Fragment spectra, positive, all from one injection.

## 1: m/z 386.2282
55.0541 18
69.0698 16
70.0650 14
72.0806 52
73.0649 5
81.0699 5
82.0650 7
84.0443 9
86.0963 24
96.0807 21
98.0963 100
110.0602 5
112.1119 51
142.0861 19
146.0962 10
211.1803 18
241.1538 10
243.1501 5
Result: Ion formula probably C18H32N3O6+. Retention time: 1.7 min. Collision energy 50.
Peak assignments: 55.0541 C4H7+; 69.0698 C5H9+; 70.0650 C4H8N+; 72.0806 C4H10N+; 73.0649 C4H9O+; 81.0699 C6H9+; 82.0650 C5H8N+; 84.0443 C4H6NO+; 86.0963 C5H12N+; 96.0807 C6H10N+; 98.0963 C6H12N+; 110.0602 C6H8NO+; 112.1119 C7H14N+; 142.0861 C7H12NO2+; 146.0962 C10H12N+; 211.1803 C12H23N2O+ loss of C6H9NO5; 241.1538 C12H21N2O3+ loss of C6H11NO3

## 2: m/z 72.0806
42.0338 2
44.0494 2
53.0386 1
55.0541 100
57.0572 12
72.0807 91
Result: Composition C4H10N+; not identified further. Retention time: 1.7 min. Collision energy 50.
Peak assignments: 55.0541 C4H7+ loss of NH3; 72.0807 precursor

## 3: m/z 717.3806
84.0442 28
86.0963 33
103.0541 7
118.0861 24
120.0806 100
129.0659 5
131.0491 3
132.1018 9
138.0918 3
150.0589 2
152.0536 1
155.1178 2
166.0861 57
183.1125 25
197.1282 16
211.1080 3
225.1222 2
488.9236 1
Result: Fragments with one fitting formula: 166.0861 C9H12NO2+, 132.1018 C6H14NO2+, 120.0806 C8H10N+, 118.0861 C5H12NO2+, 103.0541 C8H7+, 86.0963 C5H12N+, 84.0442 C4H6NO+. Possible markers: 120.0806 (phenylalanine immonium), 86.0963 (leucine or isoleucine immonium), 84.0442 (glutamate or glutamine fragment). Retention time: 1.7 min. Collision energy 50.

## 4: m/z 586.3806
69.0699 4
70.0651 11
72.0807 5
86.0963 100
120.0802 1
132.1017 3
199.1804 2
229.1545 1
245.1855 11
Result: Ion formula probably C28H52N5O8+. Retention time: 1.7 min. Collision energy 50.
Peak assignments: 69.0699 C5H9+; 70.0651 C4H8N+; 72.0807 C4H10N+; 86.0963 C5H12N+; 245.1855 C12H25N2O3+

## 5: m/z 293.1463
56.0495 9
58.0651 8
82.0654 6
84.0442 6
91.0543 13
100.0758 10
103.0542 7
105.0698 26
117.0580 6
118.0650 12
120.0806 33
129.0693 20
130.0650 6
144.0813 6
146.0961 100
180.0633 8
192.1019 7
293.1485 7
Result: Likely formula C13H22N2O4 ([M+Na]+, ion C13H22N2NaO4+). This ion alone may not settle the call. The spectrum may be mixed. Retention time: 1.7 min. Collision energy 50.
Peak assignments: 56.0495 C3H6N+; 58.0651 C3H8N+; 82.0654 C5H8N+; 84.0442 C4H6NO+; 91.0543 C7H7+; 100.0758 C5H10NO+ loss of C8H12NNaO3; 103.0542 C8H7+ loss of C5H15N2NaO4; 105.0698 C8H9+ loss of C5H13N2NaO4; 118.0650 C8H8N+ loss of C5H14NNaO4; 120.0806 C8H10N+ loss of C5H12NNaO4; 129.0693 C10H9+ loss of C3H13N2NaO4; 130.0650 C9H8N+ loss of C4H14NNaO4; 144.0813 C10H10N+ loss of C3H12NNaO4; 146.0961 C10H12N+ loss of C3H10NNaO4; 180.0633 C7H11NNaO3+ loss of C6H11NO; 192.1019 C11H14NO2+ loss of C2H8NNaO2; 293.1485 precursor

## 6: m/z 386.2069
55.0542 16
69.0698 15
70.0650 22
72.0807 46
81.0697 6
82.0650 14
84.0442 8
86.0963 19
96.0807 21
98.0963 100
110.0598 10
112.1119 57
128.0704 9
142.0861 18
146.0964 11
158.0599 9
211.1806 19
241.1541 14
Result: Likely formula C21H27N3O4 ([M+H]+, ion C21H28N3O4+). Retention time: 1.7 min. Collision energy 50.
Peak assignments: 55.0542 C4H7+; 69.0698 C5H9+; 70.0650 C4H8N+; 72.0807 C4H10N+; 81.0697 C6H9+; 82.0650 C5H8N+; 84.0442 C4H6NO+; 86.0963 C5H12N+; 96.0807 C6H10N+; 98.0963 C6H12N+; 110.0598 C6H8NO+; 112.1119 C7H14N+; 128.0704 C6H10NO2+; 142.0861 C7H12NO2+; 146.0964 C10H12N+; 158.0599 C10H8NO+; 211.1806 C12H23N2O+ loss of C9H5NO3; 241.1541 C12H21N2O3+ loss of C9H7NO

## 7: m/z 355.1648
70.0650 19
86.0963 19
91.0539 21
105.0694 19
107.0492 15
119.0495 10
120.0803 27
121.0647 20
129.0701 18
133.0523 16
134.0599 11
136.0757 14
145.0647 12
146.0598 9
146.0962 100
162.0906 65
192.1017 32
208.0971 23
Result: Ion formula probably C20H23N2O4+. Retention time: 1.7 min. Collision energy 50.
Peak assignments: 70.0650 C4H8N+; 86.0963 C5H12N+; 91.0539 C7H7+; 105.0694 C8H9+; 107.0492 C7H7O+; 119.0495 C8H7O+; 120.0803 C8H10N+; 121.0647 C8H9O+; 129.0701 C10H9+; 133.0523 C8H7NO+•; 134.0599 C8H8NO+; 136.0757 C8H10NO+; 145.0647 C10H9O+; 146.0598 C9H8NO+; 146.0962 C10H12N+; 162.0906 C10H12NO+ loss of C10H11NO3; 192.1017 C11H14NO2+ loss of C9H9NO2; 208.0971 C11H14NO3+ loss of C9H9NO

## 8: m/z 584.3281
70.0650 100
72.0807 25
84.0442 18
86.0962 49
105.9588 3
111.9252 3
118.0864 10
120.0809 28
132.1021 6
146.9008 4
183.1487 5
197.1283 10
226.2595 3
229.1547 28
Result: Fragments with one fitting formula: 132.1021 C6H14NO2+, 120.0809 C8H10N+, 118.0864 C5H12NO2+, 86.0962 C5H12N+, 84.0442 C4H6NO+, 72.0807 C4H10N+, 70.0650 C4H8N+. Possible markers: 120.0809 (phenylalanine immonium), 86.0962 (leucine or isoleucine immonium), 84.0442 (glutamate or glutamine fragment). Retention time: 1.7 min. Collision energy 50.

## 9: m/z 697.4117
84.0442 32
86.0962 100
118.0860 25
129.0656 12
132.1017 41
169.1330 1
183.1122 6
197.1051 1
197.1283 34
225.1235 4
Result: Fragments with one fitting formula: 132.1017 C6H14NO2+, 129.0656 C5H9N2O2+, 118.0860 C5H12NO2+, 86.0962 C5H12N+, 84.0442 C4H6NO+. Possible markers: 86.0962 (leucine or isoleucine immonium), 84.0442 (glutamate or glutamine fragment). Ranked ion formulas (unconfirmed): C33H57N6O10+, score 0.25; C32H61N2O14+, score 0.21; C43H58N2O4P+, score 0.15. Retention time: 1.7 min. Collision energy 50.

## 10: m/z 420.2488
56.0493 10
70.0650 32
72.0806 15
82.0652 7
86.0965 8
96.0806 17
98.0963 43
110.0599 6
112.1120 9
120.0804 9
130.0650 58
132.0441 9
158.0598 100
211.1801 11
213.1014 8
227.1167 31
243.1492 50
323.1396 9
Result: Ranked ion formulas (unconfirmed): C22H34N3O5+, score 0.54. Top candidate: [M+H]+ of C22H33N3O5. Assuming C22H34N3O5+: main product ions: 243.1492 C15H19N2O+, 227.1167 C14H15N2O+, 213.1014 C13H13N2O+, 211.1801 C12H23N2O+, 158.0598 C10H8NO+, 132.0441 C8H6NO+, 130.0650 C9H8N+, 120.0804 C8H10N+, 112.1120 C7H14N+, 110.0599 C6H8NO+, 98.0963 C6H12N+, 96.0806 C6H10N+, 86.0965 C5H12N+, 82.0652 C5H8N+, 72.0806 C4H10N+, 70.0650 C4H8N+, 56.0493 C3H6N+. The spectrum may be mixed. Retention time: 1.7 min. Collision energy 50.

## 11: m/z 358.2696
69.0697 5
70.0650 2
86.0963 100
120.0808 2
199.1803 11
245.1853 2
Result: Likely formula C18H35N3O4 ([M+H]+, ion C18H36N3O4+). Retention time: 1.7 min. Collision energy 50.
Ranked candidates for C18H35N3O4 [M+H]+: 0.15 Leu-leu-leu, CC(C)CC(N)C(=O)NC(CC(C)C)C(=O)NC(CC(C)C)C(=O)O; 0.04 Ile-Ile-Ile, CCC(C)C(N)C(=O)NC(C(=O)NC(C(=O)O)C(C)CC)C(C)CC; 0.81 something else
Peak assignments: 69.0697 C5H9+; 86.0963 C5H12N+; 199.1803 C11H23N2O+ loss of C7H13NO3

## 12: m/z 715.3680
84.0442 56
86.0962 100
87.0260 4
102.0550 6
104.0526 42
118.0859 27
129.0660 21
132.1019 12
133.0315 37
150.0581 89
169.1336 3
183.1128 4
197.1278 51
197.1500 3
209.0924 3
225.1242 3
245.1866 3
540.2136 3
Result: Ion formula probably C32H55N6O10S+. Retention time: 1.7 min. Collision energy 50.
Peak assignments: 84.0442 C4H6NO+; 86.0962 C5H12N+; 102.0550 C4H8NO2+; 104.0526 C4H10NS+; 118.0859 C5H12NO2+; 129.0660 C5H9N2O2+; 132.1019 C6H14NO2+; 133.0315 C5H9O2S+; 150.0581 C5H12NO2S+; 183.1128 C9H15N2O2+; 197.1278 C10H17N2O2+

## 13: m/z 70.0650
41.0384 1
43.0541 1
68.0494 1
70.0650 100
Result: Composition C4H8N+; not identified further. May be an in-source fragment. Retention time: 1.7 min. Collision energy 50.
Peak assignments: 41.0384 C3H5+ loss of CH3N; 43.0541 C3H7+ loss of HCN; 70.0650 precursor

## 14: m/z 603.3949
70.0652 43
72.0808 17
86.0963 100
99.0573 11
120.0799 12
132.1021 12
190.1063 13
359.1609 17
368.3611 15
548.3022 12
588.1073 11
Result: Fragments with one fitting formula: 132.1021 C6H14NO2+, 86.0963 C5H12N+, 72.0808 C4H10N+, 70.0652 C4H8N+. Possible markers: 86.0963 (leucine or isoleucine immonium), 70.0652 (proline immonium). The spectrum may be mixed. Retention time: 1.7 min. Collision energy 50.

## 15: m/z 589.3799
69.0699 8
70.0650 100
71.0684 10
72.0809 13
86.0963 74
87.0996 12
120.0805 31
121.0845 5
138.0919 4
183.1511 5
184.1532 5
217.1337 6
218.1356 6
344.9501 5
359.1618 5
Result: Fragments with one fitting formula: 120.0805 C8H10N+, 86.0963 C5H12N+, 72.0809 C4H10N+, 70.0650 C4H8N+, 69.0699 C5H9+. Possible markers: 120.0805 (phenylalanine immonium), 86.0963 (leucine or isoleucine immonium), 70.0650 (proline immonium). Ranked ion formulas (unconfirmed): C28H53N4O9+, score 0.24. Retention time: 1.7 min. Collision energy 50.

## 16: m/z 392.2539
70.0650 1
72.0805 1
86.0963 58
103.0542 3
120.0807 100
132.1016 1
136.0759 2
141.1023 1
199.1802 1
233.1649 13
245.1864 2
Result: Tentatively Phe-Leu-Ile, CCC(C)C(NC(=O)C(CC(C)C)NC(=O)C(N)Cc1ccccc1)C(=O)O or a related isomer (C21H33N3O4, [M+H]+). Retention time: 1.7 min. Collision energy 50.
Peak assignments: 86.0963 C5H12N+; 120.0807 C8H10N+; 233.1649 C14H21N2O+ loss of C7H13NO3

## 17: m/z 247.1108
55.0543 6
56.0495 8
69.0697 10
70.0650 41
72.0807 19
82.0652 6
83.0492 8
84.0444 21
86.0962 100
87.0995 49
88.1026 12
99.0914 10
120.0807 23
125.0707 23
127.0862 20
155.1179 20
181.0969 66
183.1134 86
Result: Ion formula probably C10H19N2O3S+. Retention time: 1.7 min. Collision energy 50.
Peak assignments: 55.0543 C4H7+ loss of C6H12N2O3S; 56.0495 C3H6N+ loss of C7H13NO3S; 69.0697 C5H9+ loss of C5H10N2O3S; 70.0650 C4H8N+ loss of C6H11NO3S; 72.0807 C4H10N+ loss of C6H9NO3S; 82.0652 C5H8N+ loss of C5H11NO3S; 83.0492 C5H7O+ loss of C5H12N2O2S; 84.0444 C4H6NO+ loss of C6H13NO2S; 86.0962 C5H12N+ loss of C5H7NO3S; 99.0914 C5H11N2+ loss of C5H8O3S; 120.0807 C8H10N+ loss of C2H9NO3S; 125.0707 C6H9N2O+ loss of C4H10O2S; 127.0862 C6H11N2O+ loss of C4H8O2S; 155.1179 C8H15N2O+ loss of C2H4O2S; 181.0969 C9H13N2O2+ loss of CH6OS; 183.1134 C9H15N2O2+ loss of CH4OS

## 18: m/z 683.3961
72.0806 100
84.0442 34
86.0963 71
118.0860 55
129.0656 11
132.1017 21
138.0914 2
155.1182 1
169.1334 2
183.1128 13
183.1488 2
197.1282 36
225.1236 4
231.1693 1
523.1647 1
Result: Ion formula probably C32H55N6O10+. Retention time: 1.7 min. Collision energy 50.
Peak assignments: 72.0806 C4H10N+; 84.0442 C4H6NO+; 86.0963 C5H12N+; 118.0860 C5H12NO2+; 129.0656 C5H9N2O2+; 132.1017 C6H14NO2+; 183.1128 C9H15N2O2+; 197.1282 C10H17N2O2+; 225.1236 C11H17N2O3+

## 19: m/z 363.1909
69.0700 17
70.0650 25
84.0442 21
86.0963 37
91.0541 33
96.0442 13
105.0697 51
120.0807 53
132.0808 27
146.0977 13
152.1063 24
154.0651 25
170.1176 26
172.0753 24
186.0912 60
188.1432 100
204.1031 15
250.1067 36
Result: Ion formula probably C19H27N2O5+. Retention time: 1.7 min. Collision energy 50.
Peak assignments: 69.0700 C5H9+; 70.0650 C4H8N+; 84.0442 C4H6NO+; 86.0963 C5H12N+; 91.0541 C7H7+; 96.0442 C5H6NO+; 105.0697 C8H9+; 120.0807 C8H10N+; 132.0808 C9H10N+; 152.1063 C9H14NO+; 154.0651 C11H8N+; 170.1176 C9H16NO2+ loss of C10H11NO3; 172.0753 C11H10NO+ loss of C8H17NO4; 186.0912 C12H12NO+ loss of C7H15NO4; 188.1432 C13H18N+ loss of C6H9NO5; 250.1067 C13H16NO4+ loss of C6H11NO

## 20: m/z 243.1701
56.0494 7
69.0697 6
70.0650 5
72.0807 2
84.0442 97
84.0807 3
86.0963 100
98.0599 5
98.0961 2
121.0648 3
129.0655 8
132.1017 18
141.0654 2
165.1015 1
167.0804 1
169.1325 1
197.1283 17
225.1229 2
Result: Ion formula probably C12H23N2O3+. Likely class: Carboxylic acids and derivatives. The spectrum may be mixed. Retention time: 1.7 min. Collision energy 50.
Peak assignments: 56.0494 C3H6N+ loss of C9H17NO3; 69.0697 C5H9+ loss of C7H14N2O3; 70.0650 C4H8N+ loss of C8H15NO3; 84.0442 C4H6NO+ loss of C8H17NO2; 86.0963 C5H12N+ loss of C7H11NO3; 98.0599 C5H8NO+ loss of C7H15NO2; 129.0655 C5H9N2O2+ loss of C7H14O; 132.1017 C6H14NO2+ loss of C6H9NO; 197.1283 C10H17N2O2+ loss of C2H6O

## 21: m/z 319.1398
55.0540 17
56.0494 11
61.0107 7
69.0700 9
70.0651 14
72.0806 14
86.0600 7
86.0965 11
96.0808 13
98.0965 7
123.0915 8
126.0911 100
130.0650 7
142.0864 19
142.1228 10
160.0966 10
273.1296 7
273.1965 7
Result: Ion formula probably C15H19N4O4+. This spectrum alone may not be enough to confirm it. The spectrum may be mixed. Retention time: 1.7 min. Collision energy 50.
Ranked candidates for C15H18N4O4 [M+H]+: 0.41 YH dipeptide, NC(Cc1ccc(O)cc1)C(=O)NC(Cc1cnc[nH]1)C(=O)O; 0.59 something else
Peak assignments: 55.0540 C4H7+; 56.0494 C3H6N+; 69.0700 C5H9+; 70.0651 C4H8N+; 72.0806 C4H10N+; 86.0600 C4H8NO+; 86.0965 C5H12N+; 96.0808 C6H10N+; 98.0965 C6H12N+; 123.0915 C7H11N2+ loss of C8H8N2O4; 126.0911 C7H12NO+ loss of C8H7N3O3; 130.0650 C9H8N+ loss of C6H11N3O4; 142.0864 C7H12NO2+ loss of C8H7N3O2; 160.0966 C7H14NO3+ loss of C8H5N3O

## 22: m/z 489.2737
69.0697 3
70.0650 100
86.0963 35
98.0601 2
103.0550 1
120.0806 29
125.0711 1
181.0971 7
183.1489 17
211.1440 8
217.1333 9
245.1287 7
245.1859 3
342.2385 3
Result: Ranked ion formulas (unconfirmed): C30H37N2O4+, score 0.68. Top candidate: [M+H]+ of C30H36N2O4. Assuming C30H37N2O4+: fragments: 245.1287 C14H17N2O2+, 217.1333 C13H17N2O+, 211.1440 C11H19N2O2+, 183.1489 C10H19N2O+, 181.0971 C9H13N2O2+, 120.0806 C8H10N+, 86.0963 C5H12N+, 70.0650 C4H8N+. Retention time: 1.7 min. Collision energy 50.

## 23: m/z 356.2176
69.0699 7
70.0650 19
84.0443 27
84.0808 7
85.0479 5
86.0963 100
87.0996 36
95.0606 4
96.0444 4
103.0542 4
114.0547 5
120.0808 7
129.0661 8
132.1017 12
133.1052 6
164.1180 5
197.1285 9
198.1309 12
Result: Likely formula C17H29N3O5 ([M+H]+, ion C17H30N3O5+). Retention time: 1.7 min. Collision energy 50.
Peak assignments: 69.0699 C5H9+; 70.0650 C4H8N+; 84.0443 C4H6NO+; 84.0808 C5H10N+; 86.0963 C5H12N+; 95.0606 C5H7N2+; 96.0444 C5H6NO+; 114.0547 C5H8NO2+; 120.0808 C8H10N+; 129.0661 C5H9N2O2+; 132.1017 C6H14NO2+; 164.1180 C9H14N3+ loss of C8H16O5; 197.1285 C10H17N2O2+ loss of C7H13NO3

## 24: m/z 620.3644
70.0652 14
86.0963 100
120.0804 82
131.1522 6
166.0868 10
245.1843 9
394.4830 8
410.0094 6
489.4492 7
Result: Likely formula C31H49N5O8 ([M+H]+, ion C31H50N5O8+). Retention time: 1.7 min. Collision energy 50.
Peak assignments: 70.0652 C4H8N+; 86.0963 C5H12N+; 120.0804 C8H10N+; 166.0868 C9H12NO2+

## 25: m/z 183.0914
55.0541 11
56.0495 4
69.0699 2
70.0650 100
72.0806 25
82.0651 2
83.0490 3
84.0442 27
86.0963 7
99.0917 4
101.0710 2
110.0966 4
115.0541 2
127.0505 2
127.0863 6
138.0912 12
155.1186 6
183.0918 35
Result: Composition C12H11N2+; not identified further. The spectrum may be mixed. Retention time: 1.7 min. Collision energy 50.

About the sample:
MS platform: Thermo Orbitrap Exploris 240
Sample: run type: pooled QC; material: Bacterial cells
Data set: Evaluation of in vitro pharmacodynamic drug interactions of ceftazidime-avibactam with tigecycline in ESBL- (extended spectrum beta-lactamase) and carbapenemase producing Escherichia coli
